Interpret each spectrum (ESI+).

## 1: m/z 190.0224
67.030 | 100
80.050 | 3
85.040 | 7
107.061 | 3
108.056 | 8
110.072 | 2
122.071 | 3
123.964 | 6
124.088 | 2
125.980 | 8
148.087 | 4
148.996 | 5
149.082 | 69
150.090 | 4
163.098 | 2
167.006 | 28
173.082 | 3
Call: Low-mass fragments fit 67.030 C3H3N2+. RT = 501 s

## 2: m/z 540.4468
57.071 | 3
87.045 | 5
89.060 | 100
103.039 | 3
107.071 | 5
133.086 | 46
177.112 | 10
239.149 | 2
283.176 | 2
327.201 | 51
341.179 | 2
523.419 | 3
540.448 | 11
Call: [M+NH4]+ of C28H58O8; a weak lead is CCCCCCCCCCCCCCOCCOCCOCCOCCOCCOCCOCCO or something close to it. Class: Organooxygen compounds. Confidence 0.61. RT = 501 s.
Peak assignments: 87.045: C4H7O2+; 107.071: C4H11O3+; 327.201: C14H31O8+; 540.448: C28H62NO8+ precursor
Chance of each structure for C28H58O8 [M+NH4]+: 0.61 CCCCCCCCCCCCCCOCCOCCOCCOCCOCCOCCOCCO; 0.39 other

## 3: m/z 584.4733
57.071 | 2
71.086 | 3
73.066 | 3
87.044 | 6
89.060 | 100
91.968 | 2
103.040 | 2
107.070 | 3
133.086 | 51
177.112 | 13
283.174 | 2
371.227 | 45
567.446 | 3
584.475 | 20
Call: [M+NH4]+ of C30H62O9; a weak lead is CCCCCCCCCCCCCCOCCOCCOCCOCCOCCOCCOCCOCCO or something close to it. Class: Organooxygen compounds. Confidence 0.59. RT = 502 s.
Peak assignments: 87.044: C4H7O2+; 89.060: C4H9O2+; 133.086: C6H13O3+; 177.112: C8H17O4+; 371.227: C16H35O9+; 584.475: C30H66NO9+ precursor
Chance of each structure for C30H62O9 [M+NH4]+: 0.59 CCCCCCCCCCCCCCOCCOCCOCCOCCOCCOCCOCCOCCO; 0.41 other

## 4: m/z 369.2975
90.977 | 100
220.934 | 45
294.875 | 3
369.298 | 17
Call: Composition C20H42NaO4+; not identified further. This ion alone may not settle the call. Some main peaks are unassigned, so the spectrum may be mixed. RT = 504 s

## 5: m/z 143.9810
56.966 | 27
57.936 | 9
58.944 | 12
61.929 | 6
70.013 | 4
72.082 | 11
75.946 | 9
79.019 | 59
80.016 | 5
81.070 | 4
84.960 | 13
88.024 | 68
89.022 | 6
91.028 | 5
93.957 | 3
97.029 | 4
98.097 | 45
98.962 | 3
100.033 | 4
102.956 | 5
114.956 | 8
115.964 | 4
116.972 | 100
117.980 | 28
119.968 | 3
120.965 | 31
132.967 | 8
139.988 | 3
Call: Reads as inorganic or metal-containing ion. A better scan would help confirm this. Confidence 0.73. RT = 504 s

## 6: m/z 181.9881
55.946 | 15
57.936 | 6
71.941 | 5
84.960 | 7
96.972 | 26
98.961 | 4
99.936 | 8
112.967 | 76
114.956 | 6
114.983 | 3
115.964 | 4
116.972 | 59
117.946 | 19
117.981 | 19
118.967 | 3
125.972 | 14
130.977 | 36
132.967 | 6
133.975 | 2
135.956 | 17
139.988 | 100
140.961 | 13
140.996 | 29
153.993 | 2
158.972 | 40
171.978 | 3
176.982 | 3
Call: Reads as inorganic or metal-containing ion. Confidence 0.80. RT = 505 s

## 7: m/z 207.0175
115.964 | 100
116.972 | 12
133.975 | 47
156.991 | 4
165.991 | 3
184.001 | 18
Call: Reads as inorganic or metal-containing ion. A better scan would help confirm this. Confidence 0.78. RT = 505 s

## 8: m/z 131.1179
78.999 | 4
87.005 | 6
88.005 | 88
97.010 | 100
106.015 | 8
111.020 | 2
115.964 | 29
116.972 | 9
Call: Tentative composition C6H15N2O+. Some main peaks are unassigned, so the spectrum may be mixed. RT = 505 s

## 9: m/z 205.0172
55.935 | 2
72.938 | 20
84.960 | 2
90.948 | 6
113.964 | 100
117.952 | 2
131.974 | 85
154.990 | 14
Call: Reads as inorganic or metal-containing ion. Confidence 0.80. RT = 505 s

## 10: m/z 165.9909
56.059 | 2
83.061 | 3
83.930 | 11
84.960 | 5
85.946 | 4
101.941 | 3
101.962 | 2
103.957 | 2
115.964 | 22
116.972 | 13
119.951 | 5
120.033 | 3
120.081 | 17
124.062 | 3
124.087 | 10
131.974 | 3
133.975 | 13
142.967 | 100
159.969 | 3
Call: Reads as inorganic or metal-containing ion. Confidence 0.80. RT = 505 s

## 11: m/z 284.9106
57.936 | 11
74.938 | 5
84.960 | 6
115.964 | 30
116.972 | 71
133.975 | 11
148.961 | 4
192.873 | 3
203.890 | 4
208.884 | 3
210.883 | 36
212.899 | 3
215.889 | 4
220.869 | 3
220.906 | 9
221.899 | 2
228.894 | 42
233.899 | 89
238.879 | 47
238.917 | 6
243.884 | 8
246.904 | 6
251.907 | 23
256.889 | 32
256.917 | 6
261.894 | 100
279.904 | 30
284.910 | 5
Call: Reads as inorganic or metal-containing ion. Confidence 0.80. RT = 505 s

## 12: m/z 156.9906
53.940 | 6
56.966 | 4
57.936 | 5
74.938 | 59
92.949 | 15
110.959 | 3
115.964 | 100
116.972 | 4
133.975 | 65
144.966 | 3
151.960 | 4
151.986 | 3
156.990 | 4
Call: Reads as inorganic or metal-containing ion. Confidence 0.80. RT = 505 s

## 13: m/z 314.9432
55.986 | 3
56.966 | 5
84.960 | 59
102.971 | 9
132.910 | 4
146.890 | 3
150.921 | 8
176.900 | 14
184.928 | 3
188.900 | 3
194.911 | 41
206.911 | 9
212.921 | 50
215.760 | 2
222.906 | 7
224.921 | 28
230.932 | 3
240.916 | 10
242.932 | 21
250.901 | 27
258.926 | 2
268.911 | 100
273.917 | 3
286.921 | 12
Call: Reads as inorganic or metal-containing ion. Confidence 0.80. RT = 506 s

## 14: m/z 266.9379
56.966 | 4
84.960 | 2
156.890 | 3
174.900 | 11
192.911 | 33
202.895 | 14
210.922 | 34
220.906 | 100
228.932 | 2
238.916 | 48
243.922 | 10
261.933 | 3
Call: Reads as inorganic or metal-containing ion. Confidence 0.80. RT = 506 s

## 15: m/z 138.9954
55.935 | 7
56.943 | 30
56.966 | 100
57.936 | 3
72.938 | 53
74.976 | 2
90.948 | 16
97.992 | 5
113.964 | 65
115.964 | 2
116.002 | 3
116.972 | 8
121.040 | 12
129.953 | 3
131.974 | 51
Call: Reads as inorganic or metal-containing ion. Confidence 0.80. RT = 506 s

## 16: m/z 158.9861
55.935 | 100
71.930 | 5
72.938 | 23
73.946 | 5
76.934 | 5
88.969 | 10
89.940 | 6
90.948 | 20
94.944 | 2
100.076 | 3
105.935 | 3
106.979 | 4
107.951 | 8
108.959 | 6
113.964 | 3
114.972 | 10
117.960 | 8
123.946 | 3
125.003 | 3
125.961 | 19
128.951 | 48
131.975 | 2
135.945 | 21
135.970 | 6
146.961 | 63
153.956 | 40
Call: Reads as inorganic or metal-containing ion. Confidence 0.80. RT = 506 s

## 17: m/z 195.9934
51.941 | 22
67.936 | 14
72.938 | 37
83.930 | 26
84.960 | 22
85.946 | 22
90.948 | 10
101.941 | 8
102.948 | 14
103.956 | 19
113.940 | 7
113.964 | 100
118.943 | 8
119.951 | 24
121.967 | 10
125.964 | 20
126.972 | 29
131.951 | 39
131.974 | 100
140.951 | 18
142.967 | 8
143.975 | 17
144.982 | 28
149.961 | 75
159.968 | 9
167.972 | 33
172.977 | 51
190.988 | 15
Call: Reads as inorganic or metal-containing ion. Confidence 0.80. RT = 506 s

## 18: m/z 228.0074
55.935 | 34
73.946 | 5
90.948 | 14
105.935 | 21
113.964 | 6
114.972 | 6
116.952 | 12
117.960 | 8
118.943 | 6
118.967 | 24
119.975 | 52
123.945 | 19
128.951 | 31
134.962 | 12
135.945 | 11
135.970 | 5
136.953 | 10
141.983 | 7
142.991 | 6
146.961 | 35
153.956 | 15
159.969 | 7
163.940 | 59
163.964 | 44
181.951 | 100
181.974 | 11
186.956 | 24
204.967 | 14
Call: Reads as inorganic or metal-containing ion. Confidence 0.80. RT = 506 s

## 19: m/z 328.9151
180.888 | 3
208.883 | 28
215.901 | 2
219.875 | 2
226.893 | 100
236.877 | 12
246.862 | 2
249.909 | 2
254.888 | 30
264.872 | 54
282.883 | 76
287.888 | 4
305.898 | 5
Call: Reads as inorganic or metal-containing ion. Confidence 0.80. RT = 507 s

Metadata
Species: Solanum tuberosum
MS platform: Orbitrap
Extract: methanol with 1% acetic acid
Material: tuber skin (periderm)
Accession: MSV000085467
